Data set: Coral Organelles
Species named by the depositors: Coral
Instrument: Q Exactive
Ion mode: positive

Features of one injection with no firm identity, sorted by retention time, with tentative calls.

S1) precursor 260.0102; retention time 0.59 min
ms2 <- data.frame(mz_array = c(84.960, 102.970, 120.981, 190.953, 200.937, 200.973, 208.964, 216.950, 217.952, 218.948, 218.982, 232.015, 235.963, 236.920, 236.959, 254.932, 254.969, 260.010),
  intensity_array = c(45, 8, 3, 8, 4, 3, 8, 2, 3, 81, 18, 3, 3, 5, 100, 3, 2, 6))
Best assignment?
Likely inorganic or metal-containing ion.

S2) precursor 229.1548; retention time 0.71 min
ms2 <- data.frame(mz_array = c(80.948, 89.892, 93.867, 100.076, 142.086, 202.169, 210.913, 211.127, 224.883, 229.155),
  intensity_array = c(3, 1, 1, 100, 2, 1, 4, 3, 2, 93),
  annotation = c(NA, NA, NA, "C5H10NO+", NA, NA, NA, NA, NA, "precursor"))
Annotation?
C11H21N2O3+; most likely C11H20N2O3 as [M+H]+. No structure assigned.

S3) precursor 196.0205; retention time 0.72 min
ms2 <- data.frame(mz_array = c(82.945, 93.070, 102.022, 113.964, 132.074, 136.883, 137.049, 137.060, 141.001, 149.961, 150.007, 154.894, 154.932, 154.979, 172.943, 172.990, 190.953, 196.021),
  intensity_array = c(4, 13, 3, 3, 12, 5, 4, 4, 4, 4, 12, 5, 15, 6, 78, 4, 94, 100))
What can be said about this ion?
Likely inorganic or metal-containing ion.

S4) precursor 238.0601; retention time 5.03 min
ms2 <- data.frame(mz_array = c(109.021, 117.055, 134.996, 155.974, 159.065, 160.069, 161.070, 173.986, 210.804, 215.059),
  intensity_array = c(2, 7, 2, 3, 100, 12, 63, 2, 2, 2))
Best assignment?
Fragments with one fitting formula: 159.065 C7H11O4+, 117.055 C5H9O3+.

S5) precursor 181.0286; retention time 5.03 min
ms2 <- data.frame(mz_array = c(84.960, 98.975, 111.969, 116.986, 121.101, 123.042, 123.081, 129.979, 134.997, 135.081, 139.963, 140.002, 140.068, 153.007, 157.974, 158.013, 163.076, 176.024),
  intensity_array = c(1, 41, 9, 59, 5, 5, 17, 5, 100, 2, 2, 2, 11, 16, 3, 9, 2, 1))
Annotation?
Likely inorganic or metal-containing ion.

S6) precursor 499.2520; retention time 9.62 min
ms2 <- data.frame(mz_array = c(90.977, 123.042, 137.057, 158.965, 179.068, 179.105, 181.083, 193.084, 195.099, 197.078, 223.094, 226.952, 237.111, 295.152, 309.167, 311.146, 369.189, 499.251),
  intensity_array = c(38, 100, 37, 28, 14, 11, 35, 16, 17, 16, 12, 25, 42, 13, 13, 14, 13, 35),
  annotation = c(NA, NA, "C6H10NaO2+", NA, "C8H12NaO3+", "C9H16NaO2+", "C8H14NaO3+", "C9H14NaO3+", "C9H16NaO3+", "C8H14NaO4+", "C10H16NaO4+", NA, "C11H18NaO4+", "C14H24NaO5+", "C15H26NaO5+", "C14H24NaO6+", "C17H30NaO7+", "precursor"))
Annotation?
Ion formula probably C23H40NaO10+.

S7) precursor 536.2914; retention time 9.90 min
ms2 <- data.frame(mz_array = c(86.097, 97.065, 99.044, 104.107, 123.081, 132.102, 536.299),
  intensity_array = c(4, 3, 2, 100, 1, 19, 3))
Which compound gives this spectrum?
Fragments with one fitting formula: 132.102 C6H14NO2+, 104.107 C5H14NO+. Possible markers: 104.107 (choline). Candidate ion formulas, none certain: C21H46NO14+, score 0.51; C34H38N3O3+, score 0.22; C25H48NO7P2+, score 0.20.

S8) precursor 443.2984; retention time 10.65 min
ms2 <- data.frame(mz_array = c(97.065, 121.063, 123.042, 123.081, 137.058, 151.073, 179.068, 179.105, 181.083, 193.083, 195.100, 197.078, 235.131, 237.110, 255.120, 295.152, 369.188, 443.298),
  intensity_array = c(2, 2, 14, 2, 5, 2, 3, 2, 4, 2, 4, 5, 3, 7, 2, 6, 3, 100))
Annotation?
Fragments with one fitting formula: 97.065 C6H9O+.
